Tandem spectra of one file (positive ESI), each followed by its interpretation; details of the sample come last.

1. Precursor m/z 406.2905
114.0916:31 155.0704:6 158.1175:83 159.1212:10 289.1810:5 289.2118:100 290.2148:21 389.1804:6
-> Tentative formulas, best first: C21H45NO2PS+ 0.38. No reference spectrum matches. Observed at 28 s.

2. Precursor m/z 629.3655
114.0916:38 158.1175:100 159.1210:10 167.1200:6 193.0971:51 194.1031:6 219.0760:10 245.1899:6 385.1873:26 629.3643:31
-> Tentative formulas, best first: C31H53N2O11+ 0.09. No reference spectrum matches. Observed at 115 s.

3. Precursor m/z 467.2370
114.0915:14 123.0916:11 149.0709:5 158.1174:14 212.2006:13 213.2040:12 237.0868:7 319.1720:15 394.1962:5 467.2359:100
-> Formula: undetermined. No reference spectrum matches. Observed at 165 s.

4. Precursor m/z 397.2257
83.0861:9[C6H11+] 103.0757:30[C5H11O2+] 123.0918:100[C7H11N2+] 124.0953:9 147.1014:8[C7H15O3+] 149.0709:35[C8H9N2O+] 167.0814:54[C8H11N2O2+] 187.0963:8 193.0970:13[C10H13N2O2+] 315.1446:24[C16H19N4O3+ (C6H10 lost)]
-> Best ion formula, uncertain: C22H29N4O3+. This ion alone may not settle the call. Observed at 203 s.

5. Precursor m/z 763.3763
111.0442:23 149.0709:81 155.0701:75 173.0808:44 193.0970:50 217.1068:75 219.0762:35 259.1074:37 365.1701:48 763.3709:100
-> Formula: undetermined. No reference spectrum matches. Observed at 262 s.

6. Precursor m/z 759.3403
103.0757:2[C5H11O2+] 111.0443:5[C6H7O2+] 114.0916:5 149.0710:2 155.0701:16 158.1174:8 173.0810:6 217.1068:6 219.0763:3 759.3398:100[precursor]
-> Ion C34H56NaO17+, likely [M+Na]+ of C34H56O17; structure open. This ion alone may not settle the call. Observed at 314 s.

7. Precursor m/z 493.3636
103.0756:13[C5H11O2+] 149.0708:80[C8H9N2O+] 207.1127:21[C11H15N2O2+] 269.2471:27[C17H33O2+] 281.2471:18[C18H33O2+] 359.2688:100[C22H35N2O2+] 360.2720:30 377.2794:67[C22H37N2O3+] 378.2828:16 417.3105:32[C25H41N2O3+ (C3H8O2 lost)]
-> Ion C28H49N2O5+, likely [M+H]+ of C28H48N2O5; structure open. Observed at 455 s.

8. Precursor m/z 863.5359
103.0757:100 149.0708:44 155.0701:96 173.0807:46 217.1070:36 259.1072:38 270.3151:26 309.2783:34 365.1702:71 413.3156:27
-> Formula: undetermined. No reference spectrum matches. Observed at 498 s.

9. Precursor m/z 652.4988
83.0860:4 89.0602:18 103.0757:27[C5H11O2+] 123.0918:3 133.0859:11 147.1016:6[C7H15O3+] 177.1119:3 309.2784:100[C20H37O2+] 310.2816:24
-> [M+NH4]+ of C34H66O10; a weak lead is CCCCCCCCC=CCCCCCCCC(=O)OCCOCCOCCOCCOCCOCCOCCOCCO or something close to it. Class: Fatty Acyls. Observed at 500 s.
Candidates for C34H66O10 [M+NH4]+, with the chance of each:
CCCCCCCCC=CCCCCCCCC(=O)OCCOCCOCCOCCOCCOCCOCCOCCO, p=0.56
not listed, p=0.44

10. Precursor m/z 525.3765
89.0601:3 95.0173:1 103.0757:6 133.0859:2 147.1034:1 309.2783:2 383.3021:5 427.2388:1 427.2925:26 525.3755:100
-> Best ion formula, uncertain: C28H54NaO7+. Observed at 506 s.

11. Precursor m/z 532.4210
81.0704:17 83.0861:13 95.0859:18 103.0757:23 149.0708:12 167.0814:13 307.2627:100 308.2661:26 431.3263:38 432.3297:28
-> Composition C29H58NO7+; not identified further. Observed at 509 s.

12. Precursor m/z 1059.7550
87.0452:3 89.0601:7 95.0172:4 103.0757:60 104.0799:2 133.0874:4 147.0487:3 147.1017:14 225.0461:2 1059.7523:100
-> By mass alone: 89.0601 C4H9O2+, 87.0452 C4H7O2+. Formula: undetermined. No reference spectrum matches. Observed at 625 s.

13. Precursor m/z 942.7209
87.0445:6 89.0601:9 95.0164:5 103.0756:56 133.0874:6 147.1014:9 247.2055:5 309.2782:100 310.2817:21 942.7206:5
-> By mass alone: 89.0601 C4H9O2+, 87.0445 C4H7O2+. Formula: undetermined. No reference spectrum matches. Observed at 639 s.

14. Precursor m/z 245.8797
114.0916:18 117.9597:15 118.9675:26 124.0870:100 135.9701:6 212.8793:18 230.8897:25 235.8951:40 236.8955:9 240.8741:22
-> Reads as inorganic or metal-containing ion. Observed at 654 s.

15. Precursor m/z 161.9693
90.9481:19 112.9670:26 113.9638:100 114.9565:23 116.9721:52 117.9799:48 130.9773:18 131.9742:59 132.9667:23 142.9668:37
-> Reads as inorganic or metal-containing ion. Observed at 657 s.

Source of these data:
Sample origin: Homo sapiens
Mass spectrometer: Q Exactive
Study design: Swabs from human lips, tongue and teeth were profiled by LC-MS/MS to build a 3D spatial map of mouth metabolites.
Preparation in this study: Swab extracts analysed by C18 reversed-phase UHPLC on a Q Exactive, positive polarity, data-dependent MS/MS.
Material: mouth swab
Method: C18 RP-UHPLC, Q Exactive, positive mode
Dataset: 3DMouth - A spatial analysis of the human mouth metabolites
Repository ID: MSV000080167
